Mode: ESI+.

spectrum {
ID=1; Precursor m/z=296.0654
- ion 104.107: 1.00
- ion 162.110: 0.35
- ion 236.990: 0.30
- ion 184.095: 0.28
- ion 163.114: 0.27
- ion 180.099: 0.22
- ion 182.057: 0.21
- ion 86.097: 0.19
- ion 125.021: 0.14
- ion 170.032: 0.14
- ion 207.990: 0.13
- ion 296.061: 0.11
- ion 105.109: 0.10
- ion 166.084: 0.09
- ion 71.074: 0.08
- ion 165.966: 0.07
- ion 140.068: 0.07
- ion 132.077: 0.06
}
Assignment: Likely Glycero-3-phosphocholine, C[N+](C)(C)CCOP(=O)([O-])OCC(O)CO (C8H20NO6P, [M+K]+). This scan alone may not settle the call. Confidence 0.83. Eluted at 0.2 min.
Structure candidates for C8H20NO6P [M+K]+, most likely first: Glycero-3-phosphocholine, C[N+](C)(C)CCOP(=O)([O-])OCC(O)CO, p=0.83; something else, p=0.17
Peaks: m/z 296.061 C8H20KNO6P+ precursor; m/z 236.990 C5H11KO6P+ (loss of C3H9N); m/z 165.966 CH6KNO4P+; m/z 162.110 C7H16NO3+; m/z 125.021 C6H5O3+; m/z 104.107 C5H14NO+ choline; m/z 86.097 C5H12N+

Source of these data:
Source given for the study: food metagenome
Acquired on: maXis
Material: Chuck_roast_raw
Project: Qemistree Food data set with inputs
